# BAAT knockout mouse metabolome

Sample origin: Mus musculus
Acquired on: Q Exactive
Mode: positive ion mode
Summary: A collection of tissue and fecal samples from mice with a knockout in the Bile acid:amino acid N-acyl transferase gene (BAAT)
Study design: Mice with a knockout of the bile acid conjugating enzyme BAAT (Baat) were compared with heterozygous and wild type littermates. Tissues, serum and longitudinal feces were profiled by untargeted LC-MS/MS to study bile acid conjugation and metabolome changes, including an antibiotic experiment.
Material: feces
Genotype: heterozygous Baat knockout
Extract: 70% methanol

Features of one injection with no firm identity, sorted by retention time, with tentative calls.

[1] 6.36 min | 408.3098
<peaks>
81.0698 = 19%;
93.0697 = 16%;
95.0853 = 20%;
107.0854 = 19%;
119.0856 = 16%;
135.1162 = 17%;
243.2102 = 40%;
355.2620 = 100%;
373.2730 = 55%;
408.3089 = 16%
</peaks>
Tentatively 7alpha-hydroxy-3-oxo-5beta-cholan-24-oate, CC(CCC(=O)O)C1CCC2C3C(O)CC4CC(=O)CCC4(C)C3CCC12C or a related isomer (C24H38O4, [M+NH4]+).
Structure candidates for C24H38O4 [M+NH4]+, most likely first: Apocholic acid, CC(CCC(=O)O)C1CCC2=C3CCC4CC(O)CCC4(C)C3CC(O)C21C 0.30 | 7alpha-hydroxy-3-oxo-5beta-cholan-24-oate, CC(CCC(=O)O)C1CCC2C3C(O)CC4CC(=O)CCC4(C)C3CCC12C 0.12 | something else 0.58
Assigned peaks: 81.0698: C6H9+ | 93.0697: C7H9+ | 95.0853: C7H11+ | 107.0854: C8H11+ | 119.0856: C9H11+ | 135.1162: C10H15+ | 243.2102: C18H27+ | 355.2620: C24H35O2+ | 373.2730: C24H37O3+ | 408.3089: C24H42NO4+ precursor

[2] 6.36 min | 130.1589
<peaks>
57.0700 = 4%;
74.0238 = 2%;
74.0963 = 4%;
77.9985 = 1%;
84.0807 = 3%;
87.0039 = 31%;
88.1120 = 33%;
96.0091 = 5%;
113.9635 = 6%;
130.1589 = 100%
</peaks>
Ion formula C8H20N+; adduct and structure open.

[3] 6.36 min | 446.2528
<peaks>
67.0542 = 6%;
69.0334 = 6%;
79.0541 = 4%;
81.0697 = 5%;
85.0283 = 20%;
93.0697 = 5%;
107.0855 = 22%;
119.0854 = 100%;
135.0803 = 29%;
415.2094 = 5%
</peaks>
Likely formula C25H32O6 ([M+NH4]+, ion C25H36NO6+). This scan alone may not settle the call.
Structure candidates for C25H32O6 [M+NH4]+, most likely first: Cc1ccc(C2OC(C(O)CO)C3OC(c4ccc(C)c(C)c4)OC(C)C3O2)cc1C 0.12 | Cc1ccc(C2OC3COC(c4ccc(C(C)C)cc4)OC3C(C(O)CO)O2)cc1C 0.08 | Cc1ccc(C2OCC3OC(c4ccc(C(C)C)cc4)OC(C(O)CO)C3O2)cc1C 0.05 | something else 0.75
Assigned peaks: 67.0542: C5H7+ | 69.0334: C4H5O+ | 79.0541: C6H7+ | 81.0697: C6H9+ | 85.0283: C4H5O2+ | 93.0697: C7H9+ | 107.0855: C8H11+ | 119.0854: C9H11+ | 135.0803: C9H11O+ | 415.2094: C24H31O6+
